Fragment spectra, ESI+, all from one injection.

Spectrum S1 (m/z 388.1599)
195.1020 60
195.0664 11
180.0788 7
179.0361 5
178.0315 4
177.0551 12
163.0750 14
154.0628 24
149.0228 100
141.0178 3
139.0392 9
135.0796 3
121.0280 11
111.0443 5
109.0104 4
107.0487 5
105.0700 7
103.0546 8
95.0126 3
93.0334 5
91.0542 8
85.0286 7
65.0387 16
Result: Low-mass fragments fit 139.0392 C7H7O3+, 103.0546 C8H7+, 91.0542 C7H7+, 85.0286 C4H5O2+, 65.0387 C5H5+. Formula: undetermined. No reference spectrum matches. RT 273 s.

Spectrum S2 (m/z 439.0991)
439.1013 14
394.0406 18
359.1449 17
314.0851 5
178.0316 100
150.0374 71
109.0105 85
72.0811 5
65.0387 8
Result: Low-mass fragments fit 65.0387 C5H5+. Formula: undetermined. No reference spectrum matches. RT 257 s.

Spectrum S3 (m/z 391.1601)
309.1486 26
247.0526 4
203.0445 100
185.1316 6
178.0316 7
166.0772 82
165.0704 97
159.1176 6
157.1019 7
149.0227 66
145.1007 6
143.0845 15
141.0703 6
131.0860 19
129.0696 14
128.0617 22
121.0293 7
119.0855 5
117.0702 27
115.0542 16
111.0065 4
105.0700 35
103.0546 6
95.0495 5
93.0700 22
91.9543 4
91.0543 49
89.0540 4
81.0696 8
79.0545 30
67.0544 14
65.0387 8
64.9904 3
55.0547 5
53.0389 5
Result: Low-mass fragments fit 165.0704 C13H9+, 117.0702 C9H9+, 105.0700 C8H9+, 91.0543 C7H7+, 79.0545 C6H7+. Formula: undetermined. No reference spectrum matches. RT 271 s.

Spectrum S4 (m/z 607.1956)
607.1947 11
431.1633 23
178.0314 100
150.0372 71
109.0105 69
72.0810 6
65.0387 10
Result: Low-mass fragments fit 72.0810 C4H10N+, 65.0387 C5H5+. Formula: undetermined. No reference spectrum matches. RT 266 s.

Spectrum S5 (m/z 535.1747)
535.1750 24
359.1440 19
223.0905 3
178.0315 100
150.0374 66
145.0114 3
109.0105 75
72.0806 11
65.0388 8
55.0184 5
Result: Low-mass fragments fit 72.0806 C4H10N+, 65.0388 C5H5+. Formula: undetermined. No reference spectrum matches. RT 276 s.

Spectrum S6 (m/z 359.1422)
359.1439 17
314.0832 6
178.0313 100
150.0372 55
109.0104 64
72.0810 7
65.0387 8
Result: Low-mass fragments fit 72.0810 C4H10N+, 65.0387 C5H5+. Formula: undetermined. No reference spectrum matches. RT 265 s.

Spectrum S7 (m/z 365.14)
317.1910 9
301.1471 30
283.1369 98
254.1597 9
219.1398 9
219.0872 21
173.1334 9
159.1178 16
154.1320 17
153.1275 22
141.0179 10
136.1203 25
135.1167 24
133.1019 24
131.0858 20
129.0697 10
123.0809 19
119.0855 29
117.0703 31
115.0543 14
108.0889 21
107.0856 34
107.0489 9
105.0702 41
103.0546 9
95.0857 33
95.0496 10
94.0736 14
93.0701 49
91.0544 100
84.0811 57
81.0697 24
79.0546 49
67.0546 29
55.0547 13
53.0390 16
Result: Low-mass fragments fit 105.0702 C8H9+, 93.0701 C7H9+, 91.0544 C7H7+, 84.0811 C5H10N+, 79.0546 C6H7+. Formula: undetermined. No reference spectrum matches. RT 274 s.

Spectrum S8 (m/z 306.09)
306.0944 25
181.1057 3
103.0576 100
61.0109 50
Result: Formula: undetermined. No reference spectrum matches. RT 257 s.

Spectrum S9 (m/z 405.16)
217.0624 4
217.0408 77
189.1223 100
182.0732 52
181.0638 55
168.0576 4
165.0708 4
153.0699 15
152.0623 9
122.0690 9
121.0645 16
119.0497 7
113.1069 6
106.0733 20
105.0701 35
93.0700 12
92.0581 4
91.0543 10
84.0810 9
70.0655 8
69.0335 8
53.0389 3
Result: Low-mass fragments fit 121.0645 C8H9O+, 105.0701 C8H9+, 93.0700 C7H9+, 91.0543 C7H7+, 84.0810 C5H10N+. Formula: undetermined. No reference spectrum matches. RT 265 s.

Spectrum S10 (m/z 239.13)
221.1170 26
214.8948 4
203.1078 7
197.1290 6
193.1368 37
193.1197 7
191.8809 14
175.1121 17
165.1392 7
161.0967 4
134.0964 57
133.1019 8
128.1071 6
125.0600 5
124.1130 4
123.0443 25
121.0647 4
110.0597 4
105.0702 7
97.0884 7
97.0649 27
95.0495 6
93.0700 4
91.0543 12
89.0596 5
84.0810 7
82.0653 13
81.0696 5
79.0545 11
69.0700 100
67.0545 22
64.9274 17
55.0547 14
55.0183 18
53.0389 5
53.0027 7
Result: Low-mass fragments fit 134.0964 C9H12N+, 123.0443 C7H7O2+, 69.0700 C5H9+, 67.0545 C5H7+, 55.0183 C3H3O+. Formula: undetermined. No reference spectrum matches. RT 269 s.

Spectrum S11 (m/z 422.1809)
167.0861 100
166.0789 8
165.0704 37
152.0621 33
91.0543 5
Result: Low-mass fragments fit 167.0861 C13H11+, 165.0704 C13H9+. Formula: undetermined. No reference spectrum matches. RT 248 s.

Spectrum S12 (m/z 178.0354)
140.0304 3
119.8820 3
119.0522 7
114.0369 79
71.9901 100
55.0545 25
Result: Formula: undetermined. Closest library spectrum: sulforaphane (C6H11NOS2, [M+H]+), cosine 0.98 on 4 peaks; too weak to name it. RT 261 s.

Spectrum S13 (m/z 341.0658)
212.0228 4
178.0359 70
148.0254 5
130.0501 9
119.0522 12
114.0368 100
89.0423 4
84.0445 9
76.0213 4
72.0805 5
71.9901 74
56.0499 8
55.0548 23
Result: Low-mass fragments fit 130.0501 C5H8NO3+, 84.0445 C4H6NO+, 56.0499 C3H6N+, 55.0548 C4H7+. Formula: undetermined. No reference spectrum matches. RT 274 s.

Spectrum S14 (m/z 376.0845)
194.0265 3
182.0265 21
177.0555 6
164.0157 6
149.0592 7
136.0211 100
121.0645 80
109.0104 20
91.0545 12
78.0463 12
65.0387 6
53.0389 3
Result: Low-mass fragments fit 121.0645 C8H9O+, 91.0545 C7H7+, 65.0387 C5H5+. Formula: undetermined. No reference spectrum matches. RT 259 s.

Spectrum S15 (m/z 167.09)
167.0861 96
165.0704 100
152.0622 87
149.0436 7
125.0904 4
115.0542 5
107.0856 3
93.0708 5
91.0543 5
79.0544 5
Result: Low-mass fragments fit 91.0543 C7H7+, 79.0544 C6H7+. Formula: undetermined. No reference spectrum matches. RT 267 s.

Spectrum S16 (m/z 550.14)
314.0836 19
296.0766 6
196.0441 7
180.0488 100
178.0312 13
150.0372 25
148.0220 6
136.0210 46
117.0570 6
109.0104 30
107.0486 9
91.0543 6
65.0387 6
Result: Low-mass fragments fit 91.0543 C7H7+, 65.0387 C5H5+. Formula: undetermined. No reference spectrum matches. RT 262 s.

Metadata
Source: Homo sapiens
MS platform: Q Exactive
Study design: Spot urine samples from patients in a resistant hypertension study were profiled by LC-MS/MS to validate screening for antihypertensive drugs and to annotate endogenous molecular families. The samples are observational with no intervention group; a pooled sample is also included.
Extract: chloroform/methanol/water (1:3:1)
Clinical group: resistant hypertension patients
Method: pHILIC, Q Exactive, positive mode MS/MS
Material: urine
Smoking: NonSmoker
Title: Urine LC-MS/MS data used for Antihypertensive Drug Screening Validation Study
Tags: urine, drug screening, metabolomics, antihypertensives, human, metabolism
